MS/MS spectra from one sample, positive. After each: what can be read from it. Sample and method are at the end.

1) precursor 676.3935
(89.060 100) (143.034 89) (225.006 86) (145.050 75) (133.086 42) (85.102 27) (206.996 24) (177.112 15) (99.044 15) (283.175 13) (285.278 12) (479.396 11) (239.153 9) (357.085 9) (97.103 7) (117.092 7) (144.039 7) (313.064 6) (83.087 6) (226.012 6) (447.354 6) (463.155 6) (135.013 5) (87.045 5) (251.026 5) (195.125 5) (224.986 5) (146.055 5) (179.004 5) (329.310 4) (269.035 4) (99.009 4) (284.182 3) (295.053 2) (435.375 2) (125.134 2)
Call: By mass alone: 133.086 C6H13O3+, 99.044 C5H7O2+, 89.060 C4H9O2+, 85.102 C6H13+. Possible markers: 133.086 (polyethylene glycol unit), 89.060 (polyethylene glycol unit). RT 6.0 min.

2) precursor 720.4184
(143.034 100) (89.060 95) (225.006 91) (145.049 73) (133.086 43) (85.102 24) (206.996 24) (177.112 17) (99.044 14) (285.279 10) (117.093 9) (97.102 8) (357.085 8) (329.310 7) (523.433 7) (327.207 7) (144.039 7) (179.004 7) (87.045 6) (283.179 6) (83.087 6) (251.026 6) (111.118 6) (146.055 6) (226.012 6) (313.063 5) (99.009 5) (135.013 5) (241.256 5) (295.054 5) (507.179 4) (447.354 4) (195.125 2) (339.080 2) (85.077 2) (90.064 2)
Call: By mass alone: 133.086 C6H13O3+, 99.044 C5H7O2+, 97.102 C7H13+, 89.060 C4H9O2+, 85.102 C6H13+. Possible markers: 133.086 (polyethylene glycol unit), 89.060 (polyethylene glycol unit). RT 6.0 min.

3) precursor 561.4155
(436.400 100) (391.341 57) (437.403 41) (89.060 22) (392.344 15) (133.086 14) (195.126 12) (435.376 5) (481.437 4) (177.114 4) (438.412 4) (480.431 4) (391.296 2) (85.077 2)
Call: By mass alone: 133.086 C6H13O3+, 89.060 C4H9O2+. Possible markers: 89.060 (polyethylene glycol unit). RT 6.0 min.

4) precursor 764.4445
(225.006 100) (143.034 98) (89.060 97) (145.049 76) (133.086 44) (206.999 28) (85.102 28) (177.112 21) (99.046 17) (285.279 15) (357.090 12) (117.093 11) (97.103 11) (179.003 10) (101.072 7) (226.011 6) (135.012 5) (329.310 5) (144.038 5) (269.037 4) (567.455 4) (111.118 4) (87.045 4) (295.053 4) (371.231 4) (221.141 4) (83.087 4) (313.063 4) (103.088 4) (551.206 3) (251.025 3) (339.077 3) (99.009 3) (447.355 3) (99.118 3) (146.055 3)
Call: By mass alone: 133.086 C6H13O3+, 89.060 C4H9O2+, 85.102 C6H13+. Possible markers: 133.086 (polyethylene glycol unit), 89.060 (polyethylene glycol unit). RT 6.0 min.

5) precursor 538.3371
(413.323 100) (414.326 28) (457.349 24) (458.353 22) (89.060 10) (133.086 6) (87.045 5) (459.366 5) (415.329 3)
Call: By mass alone: 133.086 C6H13O3+, 89.060 C4H9O2+. RT 6.0 min.

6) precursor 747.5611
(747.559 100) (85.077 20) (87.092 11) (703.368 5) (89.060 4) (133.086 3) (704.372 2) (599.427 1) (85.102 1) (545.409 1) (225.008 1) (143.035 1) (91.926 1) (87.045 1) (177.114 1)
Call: Best ion formula, uncertain: C39H80NaO11+. Another ion of the same compound would help confirm this. RT 6.1 min.

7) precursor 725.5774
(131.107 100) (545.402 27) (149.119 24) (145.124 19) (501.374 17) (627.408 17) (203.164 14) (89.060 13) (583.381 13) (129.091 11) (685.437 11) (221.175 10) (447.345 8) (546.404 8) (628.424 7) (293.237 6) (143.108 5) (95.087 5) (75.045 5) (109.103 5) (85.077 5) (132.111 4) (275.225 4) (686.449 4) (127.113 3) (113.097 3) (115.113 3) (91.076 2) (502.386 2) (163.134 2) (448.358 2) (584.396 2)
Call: Best ion formula, uncertain: C39H81O11+. Another ion of the same compound would help confirm this. RT 6.1 min.

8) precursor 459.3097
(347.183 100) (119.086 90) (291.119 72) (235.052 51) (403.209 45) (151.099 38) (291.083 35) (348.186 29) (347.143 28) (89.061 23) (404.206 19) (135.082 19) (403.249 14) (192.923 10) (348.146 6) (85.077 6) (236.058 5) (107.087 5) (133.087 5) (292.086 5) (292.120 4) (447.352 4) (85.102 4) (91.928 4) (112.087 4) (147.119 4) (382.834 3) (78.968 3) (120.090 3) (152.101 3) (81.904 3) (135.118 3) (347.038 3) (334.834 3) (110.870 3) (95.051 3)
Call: Losses from the precursor: C4H8 to 403.249. By mass alone: 119.086 C9H11+. RT 6.1 min.

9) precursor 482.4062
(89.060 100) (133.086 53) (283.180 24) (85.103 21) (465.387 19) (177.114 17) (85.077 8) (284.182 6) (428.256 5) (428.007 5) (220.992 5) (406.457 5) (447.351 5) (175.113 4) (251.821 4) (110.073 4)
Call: Likely formula C25H52O7 ([M+NH4]+, ion C25H56NO7+). This scan alone may not settle the call. RT 6.2 min.
Structure candidates for C25H52O7 [M+NH4]+, most likely first: CCCCCCCCCCCCCOCCOCCOCCOCCOCCOCCO 20%; CCCCCCCCCCCC(C)OCCOCCOCCOCCOCCOCCO (in silico) 4%; none of these 76%

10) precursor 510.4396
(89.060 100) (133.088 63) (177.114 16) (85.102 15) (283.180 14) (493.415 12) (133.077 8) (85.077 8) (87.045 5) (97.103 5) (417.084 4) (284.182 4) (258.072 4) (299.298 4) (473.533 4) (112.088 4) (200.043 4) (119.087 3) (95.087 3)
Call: Losses from the precursor: NH3 to 493.415. By mass alone: 89.060 C4H9O2+. Possible markers: 89.060 (polyethylene glycol unit). RT 6.3 min.

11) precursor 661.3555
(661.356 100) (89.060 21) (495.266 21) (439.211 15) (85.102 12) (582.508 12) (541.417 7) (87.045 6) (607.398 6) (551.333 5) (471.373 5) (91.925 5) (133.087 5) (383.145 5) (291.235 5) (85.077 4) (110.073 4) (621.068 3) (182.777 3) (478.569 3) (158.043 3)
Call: Best ion formula, uncertain: C34H54NaO11+. RT 6.3 min.

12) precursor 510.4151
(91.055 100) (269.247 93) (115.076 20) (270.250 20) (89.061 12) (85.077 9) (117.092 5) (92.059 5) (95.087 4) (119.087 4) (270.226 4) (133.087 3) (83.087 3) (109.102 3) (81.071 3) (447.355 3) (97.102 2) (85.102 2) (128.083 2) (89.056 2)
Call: By mass alone: 115.076 C6H11O2+, 91.055 C7H7+. Possible markers: 91.055 (benzyl or tropylium). Ranked ion formulas (unconfirmed): C30H56NO5+ (43% of fragment height). RT 6.5 min.

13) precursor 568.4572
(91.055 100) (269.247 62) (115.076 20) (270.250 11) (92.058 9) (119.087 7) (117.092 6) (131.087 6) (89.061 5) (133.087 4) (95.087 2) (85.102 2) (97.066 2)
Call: By mass alone: 115.076 C6H11O2+, 91.055 C7H7+. Possible markers: 91.055 (benzyl or tropylium). Ranked ion formulas (unconfirmed): C33H62NO6+ (45% of fragment height). RT 6.6 min.

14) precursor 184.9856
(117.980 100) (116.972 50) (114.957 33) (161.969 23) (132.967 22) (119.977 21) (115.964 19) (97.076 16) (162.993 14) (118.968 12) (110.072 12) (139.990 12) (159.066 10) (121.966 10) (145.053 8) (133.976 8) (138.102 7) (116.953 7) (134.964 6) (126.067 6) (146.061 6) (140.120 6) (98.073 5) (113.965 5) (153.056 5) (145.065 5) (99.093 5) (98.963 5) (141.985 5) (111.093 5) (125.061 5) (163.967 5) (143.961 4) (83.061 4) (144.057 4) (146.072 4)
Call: Reads as inorganic or metal-containing ion. RT 6.7 min.

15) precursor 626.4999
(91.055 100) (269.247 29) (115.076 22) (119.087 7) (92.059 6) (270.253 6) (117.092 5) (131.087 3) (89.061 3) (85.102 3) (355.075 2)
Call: By mass alone: 115.076 C6H11O2+, 91.055 C7H7+. Possible markers: 91.055 (benzyl or tropylium). RT 6.8 min.

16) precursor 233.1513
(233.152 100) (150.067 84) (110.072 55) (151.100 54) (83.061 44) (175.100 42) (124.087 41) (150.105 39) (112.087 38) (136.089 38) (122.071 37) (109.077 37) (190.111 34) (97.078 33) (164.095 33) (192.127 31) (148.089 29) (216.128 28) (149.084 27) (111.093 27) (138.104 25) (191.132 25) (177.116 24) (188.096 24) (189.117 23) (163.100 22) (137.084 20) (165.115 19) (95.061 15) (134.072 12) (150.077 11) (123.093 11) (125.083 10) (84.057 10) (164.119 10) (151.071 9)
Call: Best ion formula, uncertain: C11H17N6+. Another ion of the same compound would help confirm this. RT 6.8 min.

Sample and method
Listed for the study as a whole: Homo sapiens, environmental samples
Acquired on: Orbitrap (Q-Exactive)
Study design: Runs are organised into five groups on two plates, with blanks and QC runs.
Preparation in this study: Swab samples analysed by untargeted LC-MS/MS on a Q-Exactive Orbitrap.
Sample metadata: material: swab
